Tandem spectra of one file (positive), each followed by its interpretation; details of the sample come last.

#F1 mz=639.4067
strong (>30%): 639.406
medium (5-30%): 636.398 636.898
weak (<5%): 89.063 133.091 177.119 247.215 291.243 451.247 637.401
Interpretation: Ion formula probably C33H60NaO10+. This ion alone may not settle the call. Retention time: 416 s.

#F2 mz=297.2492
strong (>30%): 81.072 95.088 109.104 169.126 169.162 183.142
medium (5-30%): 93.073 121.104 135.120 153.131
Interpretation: By mass alone: 95.088 C7H11+, 81.072 C6H9+. Retention time: 422 s.

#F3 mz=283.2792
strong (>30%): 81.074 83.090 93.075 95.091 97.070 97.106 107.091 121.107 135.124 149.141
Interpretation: Unknown. Retention time: 427 s.

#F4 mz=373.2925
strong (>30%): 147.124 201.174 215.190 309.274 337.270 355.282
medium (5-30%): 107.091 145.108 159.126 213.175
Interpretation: Precursor loses H2O to 355.282, 2 H2O to 337.270, CH2O2 + H2O to 309.274. By mass alone: 147.124 C5H15N4O+. Formula candidates: C17H37N6O3+ 0.48. Retention time: 437 s.

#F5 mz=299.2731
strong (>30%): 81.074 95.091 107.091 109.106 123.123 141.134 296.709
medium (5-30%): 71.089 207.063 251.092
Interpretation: No annotation. Retention time: 440 s.

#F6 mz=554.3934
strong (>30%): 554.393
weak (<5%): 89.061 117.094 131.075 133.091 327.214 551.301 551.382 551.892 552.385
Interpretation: By mass alone: 89.061 C4H9O2+. Commonly read as 89.061 (polyethylene glycol unit), though other structures fit. Retention time: 470 s.

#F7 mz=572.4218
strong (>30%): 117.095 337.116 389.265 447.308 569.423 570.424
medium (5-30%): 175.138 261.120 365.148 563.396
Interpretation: Ion formula probably C31H58NO8+. This spectrum alone may not be enough to confirm it. Some main peaks are unassigned, so the spectrum may be mixed. Retention time: 488 s.

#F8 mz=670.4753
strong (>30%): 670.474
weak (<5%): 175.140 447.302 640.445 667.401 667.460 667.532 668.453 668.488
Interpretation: Ion formula probably C35H70NNaO7P+. This ion alone may not settle the call. Retention time: 524 s.

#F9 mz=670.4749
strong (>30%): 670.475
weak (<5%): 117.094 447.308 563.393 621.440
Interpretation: Ion formula probably C35H70NNaO7P+. This ion alone may not settle the call. Retention time: 527 s.

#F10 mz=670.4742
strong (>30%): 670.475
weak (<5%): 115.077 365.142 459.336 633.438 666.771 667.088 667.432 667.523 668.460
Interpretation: Ion formula probably C35H70NNaO7P+. This ion alone may not settle the call. Retention time: 533 s.

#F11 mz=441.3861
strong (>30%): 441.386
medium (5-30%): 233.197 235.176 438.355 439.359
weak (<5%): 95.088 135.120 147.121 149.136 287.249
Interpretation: Unassigned. Retention time: 534 s.

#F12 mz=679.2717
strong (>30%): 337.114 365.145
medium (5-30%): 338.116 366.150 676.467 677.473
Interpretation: Formula candidates: C37H43O12+ 0.09. Retention time: 538 s.

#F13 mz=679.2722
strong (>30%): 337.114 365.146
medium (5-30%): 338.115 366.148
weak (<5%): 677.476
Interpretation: Formula candidates: C37H43O12+ 0.10. Retention time: 550 s.

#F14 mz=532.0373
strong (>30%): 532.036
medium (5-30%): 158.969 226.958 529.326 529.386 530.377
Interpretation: Likely inorganic or metal-containing ion. A better scan would help confirm this. Confidence 0.57. Retention time: 574 s.

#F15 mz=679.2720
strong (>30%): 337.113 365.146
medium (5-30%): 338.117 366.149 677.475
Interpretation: Formula candidates: C35H44NaO12+ 0.24. Retention time: 580 s.

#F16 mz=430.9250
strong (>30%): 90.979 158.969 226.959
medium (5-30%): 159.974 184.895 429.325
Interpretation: Likely inorganic or metal-containing ion. Confidence 0.80. Retention time: 582 s.

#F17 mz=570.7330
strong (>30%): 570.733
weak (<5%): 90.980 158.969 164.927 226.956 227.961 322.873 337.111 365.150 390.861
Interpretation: Likely inorganic or metal-containing ion. Confidence 0.80. Retention time: 598 s.

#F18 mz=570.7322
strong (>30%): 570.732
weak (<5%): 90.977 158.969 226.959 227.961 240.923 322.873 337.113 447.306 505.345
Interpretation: Likely inorganic or metal-containing ion. Confidence 0.80. Retention time: 599 s.

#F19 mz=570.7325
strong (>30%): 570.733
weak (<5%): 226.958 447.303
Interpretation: Likely inorganic or metal-containing ion. A better scan would help confirm this. Confidence 0.78. Retention time: 602 s.

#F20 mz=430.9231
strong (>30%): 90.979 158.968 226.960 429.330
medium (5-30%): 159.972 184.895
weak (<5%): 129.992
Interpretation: Likely inorganic or metal-containing ion. Confidence 0.80. Retention time: 604 s.

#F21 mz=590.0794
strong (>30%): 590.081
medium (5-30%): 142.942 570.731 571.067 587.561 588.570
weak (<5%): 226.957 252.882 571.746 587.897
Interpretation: Likely inorganic or metal-containing ion. Confidence 0.80. Retention time: 608 s.

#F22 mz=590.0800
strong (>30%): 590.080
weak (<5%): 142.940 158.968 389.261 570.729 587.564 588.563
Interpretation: Likely inorganic or metal-containing ion. Confidence 0.80. Retention time: 611 s.

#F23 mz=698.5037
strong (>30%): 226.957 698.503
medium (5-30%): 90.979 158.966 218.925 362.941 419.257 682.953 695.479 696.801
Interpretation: Likely inorganic or metal-containing ion. A better scan would help confirm this. Confidence 0.78. Retention time: 623 s.

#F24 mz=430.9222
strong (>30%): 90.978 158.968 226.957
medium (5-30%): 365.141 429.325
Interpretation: Likely inorganic or metal-containing ion. Confidence 0.80. Retention time: 635 s.

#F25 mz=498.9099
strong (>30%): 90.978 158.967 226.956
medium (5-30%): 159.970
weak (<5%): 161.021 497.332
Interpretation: Likely inorganic or metal-containing ion. Confidence 0.80. Retention time: 650 s.

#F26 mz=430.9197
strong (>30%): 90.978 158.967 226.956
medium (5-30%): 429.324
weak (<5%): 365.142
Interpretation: Probably not a sample metabolite as such: salt cluster ion, C6H6O12Na7+. Confidence 0.84. Retention time: 666 s.

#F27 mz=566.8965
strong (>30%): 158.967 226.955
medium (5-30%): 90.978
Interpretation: Likely inorganic or metal-containing ion. Confidence 0.80. Retention time: 670 s.

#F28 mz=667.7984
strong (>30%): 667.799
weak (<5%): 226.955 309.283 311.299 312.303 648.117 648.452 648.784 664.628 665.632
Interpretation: Likely inorganic or metal-containing ion. A better scan would help confirm this. Confidence 0.74. Retention time: 671 s.

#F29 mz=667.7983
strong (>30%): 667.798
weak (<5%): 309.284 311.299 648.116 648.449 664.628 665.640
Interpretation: Likely inorganic or metal-containing ion. A better scan would help confirm this. Confidence 0.76. Retention time: 673 s.

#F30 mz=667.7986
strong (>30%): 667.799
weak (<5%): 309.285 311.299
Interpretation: Likely inorganic or metal-containing ion. A better scan would help confirm this. Confidence 0.77. Retention time: 678 s.

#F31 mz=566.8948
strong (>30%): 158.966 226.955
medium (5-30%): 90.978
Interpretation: Likely inorganic or metal-containing ion. Confidence 0.80. Retention time: 678 s.

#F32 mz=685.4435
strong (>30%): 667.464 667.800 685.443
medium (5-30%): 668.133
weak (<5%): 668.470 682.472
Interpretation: Ion formula probably C42H63NaO4P+. This ion alone may not settle the call. Some main peaks are unassigned, so the spectrum may be mixed. Retention time: 679 s.

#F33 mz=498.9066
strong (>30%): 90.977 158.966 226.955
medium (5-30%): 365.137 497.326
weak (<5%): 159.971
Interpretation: Probably not a sample metabolite as such: salt cluster ion, C7H3O10F6Na6+. Confidence 0.96. Retention time: 681 s.

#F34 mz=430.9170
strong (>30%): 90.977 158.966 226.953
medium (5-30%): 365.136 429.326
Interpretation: Probably not a sample metabolite as such: salt cluster ion, C6H6O12Na7+. Confidence 0.84. Retention time: 698 s.

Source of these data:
Source: Homo sapiens
Instrument: impact
Study design: Fecal metabolomics of children and adolescents with type 1 diabetes compared with healthy controls. Stool extracts were analysed by untargeted LC-MS/MS, with solvent, resuspension and no-injection blanks and standard mixes as controls.
Material: feces
Clinical group: healthy
Extract: methanol-water (1:1)
Method: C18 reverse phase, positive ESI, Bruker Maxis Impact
Dataset: SEED Grants - - Fecal
Tags: GNPS, SEED Grants, Metabolomics, Fecal
Accession: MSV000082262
